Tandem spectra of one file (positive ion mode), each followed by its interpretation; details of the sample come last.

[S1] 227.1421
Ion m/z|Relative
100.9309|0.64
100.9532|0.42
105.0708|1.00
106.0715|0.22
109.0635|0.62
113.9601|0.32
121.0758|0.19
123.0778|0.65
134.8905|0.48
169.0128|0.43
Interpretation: No confident match or formula. Eluted at 7.4 min.

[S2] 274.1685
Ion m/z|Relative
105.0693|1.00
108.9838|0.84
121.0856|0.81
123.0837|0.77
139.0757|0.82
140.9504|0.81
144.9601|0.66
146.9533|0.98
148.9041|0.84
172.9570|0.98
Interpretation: No annotation. Eluted at 7.5 min.

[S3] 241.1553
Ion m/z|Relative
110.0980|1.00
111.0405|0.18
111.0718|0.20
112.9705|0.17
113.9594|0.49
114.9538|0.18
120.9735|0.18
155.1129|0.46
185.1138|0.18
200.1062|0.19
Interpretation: Tentative composition C12H21N2O3+. This scan alone may not settle the call. Much of the strong signal is not assigned to this ion. Eluted at 7.5 min.

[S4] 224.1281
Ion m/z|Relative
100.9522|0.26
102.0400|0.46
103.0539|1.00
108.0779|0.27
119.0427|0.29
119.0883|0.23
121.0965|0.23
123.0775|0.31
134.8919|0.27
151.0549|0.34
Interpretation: Tentative composition C12H18NO3+. Much of the strong signal is not assigned to this ion. Eluted at 7.5 min.

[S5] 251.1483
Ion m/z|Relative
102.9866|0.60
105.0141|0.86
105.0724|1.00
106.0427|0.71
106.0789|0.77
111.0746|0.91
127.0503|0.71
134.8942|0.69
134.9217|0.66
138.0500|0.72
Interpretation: Low-mass fragments fit 127.0503 C5H7N2O2+. Eluted at 7.5 min.

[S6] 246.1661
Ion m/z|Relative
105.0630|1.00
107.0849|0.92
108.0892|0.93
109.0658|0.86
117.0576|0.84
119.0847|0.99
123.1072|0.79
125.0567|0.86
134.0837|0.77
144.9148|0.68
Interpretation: Not annotated. Eluted at 7.6 min.

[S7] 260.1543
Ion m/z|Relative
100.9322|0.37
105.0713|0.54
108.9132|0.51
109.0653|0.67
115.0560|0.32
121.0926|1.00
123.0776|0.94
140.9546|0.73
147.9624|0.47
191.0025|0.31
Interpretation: Low-mass fragments fit 109.0653 C7H9O+. Eluted at 7.6 min.

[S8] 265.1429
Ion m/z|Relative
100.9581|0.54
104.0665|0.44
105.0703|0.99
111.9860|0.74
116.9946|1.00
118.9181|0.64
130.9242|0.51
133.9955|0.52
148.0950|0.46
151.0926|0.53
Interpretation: Tentative composition C15H21O4+. Much of the strong signal is not assigned to this ion. Eluted at 7.6 min.

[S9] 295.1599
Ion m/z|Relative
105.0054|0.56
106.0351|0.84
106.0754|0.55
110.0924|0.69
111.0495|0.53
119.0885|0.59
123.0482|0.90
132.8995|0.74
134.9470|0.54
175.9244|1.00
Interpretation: Not annotated. Eluted at 7.7 min.

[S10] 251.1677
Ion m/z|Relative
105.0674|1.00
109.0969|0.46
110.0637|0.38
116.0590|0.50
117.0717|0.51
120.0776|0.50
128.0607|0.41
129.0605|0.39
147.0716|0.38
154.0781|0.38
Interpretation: Not annotated. Eluted at 7.7 min.

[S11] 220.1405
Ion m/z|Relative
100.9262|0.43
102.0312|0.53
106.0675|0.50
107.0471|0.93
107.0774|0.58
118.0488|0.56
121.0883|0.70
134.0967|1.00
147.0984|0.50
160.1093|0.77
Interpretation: No confident match or formula. Eluted at 7.7 min.

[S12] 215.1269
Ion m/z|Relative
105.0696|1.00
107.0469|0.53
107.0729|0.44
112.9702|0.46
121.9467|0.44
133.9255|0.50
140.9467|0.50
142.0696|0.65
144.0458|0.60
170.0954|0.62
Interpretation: No annotation. Eluted at 7.7 min.

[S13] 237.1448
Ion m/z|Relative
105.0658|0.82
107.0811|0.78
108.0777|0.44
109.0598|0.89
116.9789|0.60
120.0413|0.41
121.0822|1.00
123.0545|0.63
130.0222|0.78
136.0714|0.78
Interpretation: Low-mass fragments fit 107.0811 C3H11N2O2+, 105.0658 C3H9N2O2+. Eluted at 7.8 min.

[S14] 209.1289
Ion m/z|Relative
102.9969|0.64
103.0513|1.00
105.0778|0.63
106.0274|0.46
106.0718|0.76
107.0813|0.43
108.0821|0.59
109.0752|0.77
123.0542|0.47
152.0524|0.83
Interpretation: Tentative composition C11H17N2O2+. Much of the strong signal is not assigned to this ion. Eluted at 7.8 min.

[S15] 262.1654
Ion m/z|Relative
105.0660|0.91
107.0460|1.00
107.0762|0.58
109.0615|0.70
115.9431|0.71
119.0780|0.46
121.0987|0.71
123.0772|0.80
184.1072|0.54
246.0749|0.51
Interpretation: Tentative composition C12H24NO5+. This scan alone may not settle the call. Much of the strong signal is not assigned to this ion. Eluted at 7.9 min.

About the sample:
Listed for the study as a whole: rat, mouse
Mass spectrometer: 6530 QTOF/MS
Preparation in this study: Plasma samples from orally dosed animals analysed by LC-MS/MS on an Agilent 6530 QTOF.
This injection: material: plasma
Data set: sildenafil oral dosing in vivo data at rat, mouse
Keywords: sildenafil, in vivo, oral dosing, rat, mouse
